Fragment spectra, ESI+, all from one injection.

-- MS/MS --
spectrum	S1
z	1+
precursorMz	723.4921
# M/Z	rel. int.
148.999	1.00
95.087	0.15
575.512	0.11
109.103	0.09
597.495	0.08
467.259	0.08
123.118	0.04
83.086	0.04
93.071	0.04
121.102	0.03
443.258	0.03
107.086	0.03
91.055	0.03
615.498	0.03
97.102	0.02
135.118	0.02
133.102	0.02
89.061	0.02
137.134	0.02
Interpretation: Ion formula probably C39H73NaO8P+. (p = 0.58). Elutes at 17.7 min.
Possible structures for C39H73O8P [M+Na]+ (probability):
0.10 1-palmitoyl-2-linoleoyl-glycero-3-phosphoethanol, CCCCCC=CCC=CCCCCCCCC(=O)OC(COC(=O)CCCCCCCCCCCCCCC)COP(=O)(O)OCC
0.04 CCCCCC=CCC=CCCCCCCCC(=O)OCC(COP(=O)(O)OCC)OC(=O)CCCCCCCCCCCCCCC
0.86 not listed

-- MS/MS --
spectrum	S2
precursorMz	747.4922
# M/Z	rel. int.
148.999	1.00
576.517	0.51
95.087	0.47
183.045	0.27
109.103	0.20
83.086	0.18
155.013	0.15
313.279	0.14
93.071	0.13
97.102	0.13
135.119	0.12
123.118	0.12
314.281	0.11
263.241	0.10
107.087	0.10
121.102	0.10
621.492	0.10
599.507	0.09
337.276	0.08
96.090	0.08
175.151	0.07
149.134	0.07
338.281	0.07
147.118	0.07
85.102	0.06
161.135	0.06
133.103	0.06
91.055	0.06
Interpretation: The ion is C41H73NaO8P+. This ion alone may not settle the call. Elutes at 17.5 min.

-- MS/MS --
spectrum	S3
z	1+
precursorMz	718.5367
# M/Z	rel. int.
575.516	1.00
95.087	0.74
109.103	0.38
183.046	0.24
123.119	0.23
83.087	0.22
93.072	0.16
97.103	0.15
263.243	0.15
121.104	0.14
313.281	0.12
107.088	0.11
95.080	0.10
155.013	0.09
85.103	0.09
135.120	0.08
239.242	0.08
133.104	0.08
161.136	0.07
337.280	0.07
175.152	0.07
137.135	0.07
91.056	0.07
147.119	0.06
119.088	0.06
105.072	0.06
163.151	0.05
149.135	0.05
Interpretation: Ion formula probably C39H77NO8P+. Some main peaks are unassigned, so the spectrum may be mixed. Elutes at 17.6 min.

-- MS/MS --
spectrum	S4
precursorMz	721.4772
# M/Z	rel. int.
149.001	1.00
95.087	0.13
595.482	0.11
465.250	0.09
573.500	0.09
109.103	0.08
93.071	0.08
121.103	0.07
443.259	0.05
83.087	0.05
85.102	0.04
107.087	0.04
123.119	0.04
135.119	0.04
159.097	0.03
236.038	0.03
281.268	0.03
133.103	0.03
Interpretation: Ion formula probably C39H71NaO8P+. This ion alone may not settle the call. Elutes at 17.5 min.

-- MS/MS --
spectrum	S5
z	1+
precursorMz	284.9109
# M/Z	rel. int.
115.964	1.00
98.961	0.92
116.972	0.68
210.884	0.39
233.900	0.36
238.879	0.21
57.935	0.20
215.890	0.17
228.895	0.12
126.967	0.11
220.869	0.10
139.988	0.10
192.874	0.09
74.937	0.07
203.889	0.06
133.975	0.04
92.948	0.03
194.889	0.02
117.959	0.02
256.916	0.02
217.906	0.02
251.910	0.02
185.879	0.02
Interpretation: Likely inorganic or metal-containing ion. (p = 0.80). Elutes at 17.5 min.

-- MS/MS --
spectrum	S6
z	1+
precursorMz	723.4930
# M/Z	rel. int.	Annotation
149.000	1.00	C4H6O4P+
95.087	0.14
597.500	0.11	C36H70O4P+ (C3H3NaO4 lost)
575.514	0.11
467.264	0.08
109.103	0.08
123.119	0.05
83.087	0.05
443.262	0.04
93.071	0.03
121.103	0.03
97.103	0.03
137.134	0.03
107.087	0.03
461.271	0.03
135.119	0.02
133.103	0.02
119.087	0.02
105.071	0.02
Interpretation: Ion formula probably C39H73NaO8P+. (p = 0.58). Elutes at 17.6 min.
Possible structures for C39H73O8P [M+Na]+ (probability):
0.10 1-palmitoyl-2-linoleoyl-glycero-3-phosphoethanol, CCCCCC=CCC=CCCCCCCCC(=O)OC(COC(=O)CCCCCCCCCCCCCCC)COP(=O)(O)OCC
0.04 CCCCCC=CCC=CCCCCCCCC(=O)OCC(COP(=O)(O)OCC)OC(=O)CCCCCCCCCCCCCCC
0.86 not listed

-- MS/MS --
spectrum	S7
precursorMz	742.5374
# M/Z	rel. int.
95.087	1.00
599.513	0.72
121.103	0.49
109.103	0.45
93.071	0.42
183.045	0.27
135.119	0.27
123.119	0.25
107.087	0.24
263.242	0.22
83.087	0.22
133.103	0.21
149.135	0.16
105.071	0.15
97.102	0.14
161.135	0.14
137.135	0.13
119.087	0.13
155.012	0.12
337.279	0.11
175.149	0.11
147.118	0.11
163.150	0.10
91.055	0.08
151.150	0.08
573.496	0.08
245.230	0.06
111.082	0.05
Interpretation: The ion is C41H77NO8P+. Elutes at 17.5 min.

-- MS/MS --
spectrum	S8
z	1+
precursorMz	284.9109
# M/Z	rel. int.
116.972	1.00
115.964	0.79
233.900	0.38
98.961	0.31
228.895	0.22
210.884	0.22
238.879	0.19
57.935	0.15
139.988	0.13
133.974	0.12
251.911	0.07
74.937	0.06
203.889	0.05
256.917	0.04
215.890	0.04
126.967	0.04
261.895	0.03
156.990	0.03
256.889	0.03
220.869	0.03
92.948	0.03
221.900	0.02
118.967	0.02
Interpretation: Likely inorganic or metal-containing ion. (p = 0.80). Elutes at 17.5 min.

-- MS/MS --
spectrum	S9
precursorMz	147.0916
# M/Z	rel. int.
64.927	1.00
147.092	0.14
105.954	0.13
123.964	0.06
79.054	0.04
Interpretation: Ion formula probably C9H11N2+. The call may need more than this one scan. Some main peaks are unassigned, so the spectrum may be mixed. Elutes at 17.6 min.

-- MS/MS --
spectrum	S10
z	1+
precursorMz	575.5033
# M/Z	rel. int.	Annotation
81.070	1.00	C6H9+
95.085	0.82	C7H11+
109.101	0.46	C8H13+
83.085	0.22	C6H11+
123.117	0.19	C9H15+
93.070	0.19	C7H9+
97.101	0.16	C7H13+
121.101	0.14	C9H13+
91.054	0.14	C7H7+
85.101	0.12	C6H13+
79.054	0.12	C6H7+
133.101	0.11	C10H13+
135.117	0.09	C10H15+
107.085	0.07	C8H11+
137.133	0.07	C10H17+
175.148	0.07	C13H19+
105.069	0.07	C8H9+
575.503	0.06	C37H67O4+ precursor
147.117	0.06	C11H15+
158.984	0.05
119.085	0.05	C9H11+
109.871	0.04
149.133	0.04
Interpretation: Ion formula probably C37H67O4+. The call may need more than this one scan. (p = 0.84). Elutes at 17.5 min.

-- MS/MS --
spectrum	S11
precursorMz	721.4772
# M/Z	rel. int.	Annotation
148.999	1.00
95.087	0.15
595.478	0.11
109.103	0.08
573.494	0.08
465.244	0.07
121.102	0.06
93.071	0.05	C7H9+
123.118	0.04
83.086	0.04
443.258	0.04
135.118	0.03
85.102	0.03
304.071	0.03
307.273	0.03
237.737	0.02
313.883	0.02
99.082	0.02
153.921	0.02
Interpretation: Probably PA 36:3, C39H71O8P, as [M+Na]+. This ion alone may not settle the call. (p = 0.79). Elutes at 17.6 min.

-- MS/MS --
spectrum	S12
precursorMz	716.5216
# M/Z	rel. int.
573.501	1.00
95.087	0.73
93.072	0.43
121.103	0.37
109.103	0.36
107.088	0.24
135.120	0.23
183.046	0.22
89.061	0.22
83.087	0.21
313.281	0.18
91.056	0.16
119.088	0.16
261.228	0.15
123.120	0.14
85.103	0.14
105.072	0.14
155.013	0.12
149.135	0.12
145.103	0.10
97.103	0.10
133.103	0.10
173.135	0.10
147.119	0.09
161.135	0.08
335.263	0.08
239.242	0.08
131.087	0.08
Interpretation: Likely formula C39H71O8P ([M+NH4]+, ion C39H75NO8P+). Some main peaks are unassigned, so the spectrum may be mixed. Elutes at 17.6 min.

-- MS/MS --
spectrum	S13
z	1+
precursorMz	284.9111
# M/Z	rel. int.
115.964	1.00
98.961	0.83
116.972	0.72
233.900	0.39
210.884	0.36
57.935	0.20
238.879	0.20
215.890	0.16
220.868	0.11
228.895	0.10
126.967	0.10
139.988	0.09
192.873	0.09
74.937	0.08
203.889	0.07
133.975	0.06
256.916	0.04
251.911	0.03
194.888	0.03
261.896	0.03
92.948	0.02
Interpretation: Likely inorganic or metal-containing ion. (p = 0.80). Elutes at 17.6 min.

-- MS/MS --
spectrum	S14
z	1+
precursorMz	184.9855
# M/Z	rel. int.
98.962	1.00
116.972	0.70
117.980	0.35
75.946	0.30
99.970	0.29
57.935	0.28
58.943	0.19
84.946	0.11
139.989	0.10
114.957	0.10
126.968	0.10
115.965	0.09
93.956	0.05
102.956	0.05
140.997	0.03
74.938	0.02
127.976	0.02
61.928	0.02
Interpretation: Likely inorganic or metal-containing ion. (p = 0.80). Elutes at 17.7 min.

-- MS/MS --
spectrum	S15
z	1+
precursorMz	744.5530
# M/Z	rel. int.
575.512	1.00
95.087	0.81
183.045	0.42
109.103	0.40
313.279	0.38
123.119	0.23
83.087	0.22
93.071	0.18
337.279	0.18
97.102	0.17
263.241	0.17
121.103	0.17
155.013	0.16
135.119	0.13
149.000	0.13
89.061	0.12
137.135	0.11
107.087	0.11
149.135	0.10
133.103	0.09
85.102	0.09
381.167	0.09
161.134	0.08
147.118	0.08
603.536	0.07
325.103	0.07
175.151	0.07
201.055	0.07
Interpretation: Likely formula C41H78NO8P ([M+H]+, ion C41H79NO8P+). Elutes at 17.4 min.

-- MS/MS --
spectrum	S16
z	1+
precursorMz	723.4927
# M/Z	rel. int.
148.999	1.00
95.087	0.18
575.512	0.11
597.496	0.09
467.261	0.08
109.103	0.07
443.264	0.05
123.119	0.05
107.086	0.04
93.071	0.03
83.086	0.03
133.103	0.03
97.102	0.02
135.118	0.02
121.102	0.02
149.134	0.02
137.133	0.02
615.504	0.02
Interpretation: Ion formula probably C39H73NaO8P+. (p = 0.58). Elutes at 17.5 min.
Possible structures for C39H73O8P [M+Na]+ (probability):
0.10 1-palmitoyl-2-linoleoyl-glycero-3-phosphoethanol, CCCCCC=CCC=CCCCCCCCC(=O)OC(COC(=O)CCCCCCCCCCCCCCC)COP(=O)(O)OCC
0.04 CCCCCC=CCC=CCCCCCCCC(=O)OCC(COP(=O)(O)OCC)OC(=O)CCCCCCCCCCCCCCC
0.86 not listed

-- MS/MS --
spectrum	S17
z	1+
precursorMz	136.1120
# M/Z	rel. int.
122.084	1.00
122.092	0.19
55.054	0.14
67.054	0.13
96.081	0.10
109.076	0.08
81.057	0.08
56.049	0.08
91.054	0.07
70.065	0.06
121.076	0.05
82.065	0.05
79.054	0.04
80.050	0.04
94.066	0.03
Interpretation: Ion formula probably C9H14N+. Some main peaks are unassigned, so the spectrum may be mixed. Elutes at 17.5 min.

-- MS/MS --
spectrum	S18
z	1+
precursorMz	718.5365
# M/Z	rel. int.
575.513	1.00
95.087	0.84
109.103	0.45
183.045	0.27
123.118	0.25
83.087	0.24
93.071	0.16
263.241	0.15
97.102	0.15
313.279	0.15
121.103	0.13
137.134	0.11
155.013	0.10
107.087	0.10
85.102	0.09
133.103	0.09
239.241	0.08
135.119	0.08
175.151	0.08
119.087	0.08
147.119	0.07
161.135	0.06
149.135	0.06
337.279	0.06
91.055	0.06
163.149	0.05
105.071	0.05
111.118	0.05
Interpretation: Ion formula probably C39H77NO8P+. Elutes at 17.6 min.

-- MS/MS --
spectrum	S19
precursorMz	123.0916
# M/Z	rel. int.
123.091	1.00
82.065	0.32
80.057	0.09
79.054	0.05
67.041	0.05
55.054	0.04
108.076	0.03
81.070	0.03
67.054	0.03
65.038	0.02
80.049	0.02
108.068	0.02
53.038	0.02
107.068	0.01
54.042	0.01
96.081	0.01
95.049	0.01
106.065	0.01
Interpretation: Candidate ion formulas, none certain: C7H11N2+ (72% of fragment height). If right, neutral C7H10N2, [M+H]+. Under C7H11N2+: fragments: 82.065 C5H8N+, 81.070 C6H9+, 80.049 C5H6N+, 79.054 C6H7+, 67.054 C5H7+, 65.038 C5H5+, 55.054 C4H7+, 53.038 C4H5+. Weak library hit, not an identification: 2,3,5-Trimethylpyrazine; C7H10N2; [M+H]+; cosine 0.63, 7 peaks. Elutes at 17.6 min.

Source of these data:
Species: Piper
Acquired on: Orbitrap ID-X
Preparation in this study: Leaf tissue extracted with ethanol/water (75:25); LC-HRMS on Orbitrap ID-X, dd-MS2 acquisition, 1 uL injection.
Material: leaf
Method: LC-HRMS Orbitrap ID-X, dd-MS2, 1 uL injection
Extract: ethanol/water 75:25
Title: Piper Plants LC-HRMS Screening
Tags: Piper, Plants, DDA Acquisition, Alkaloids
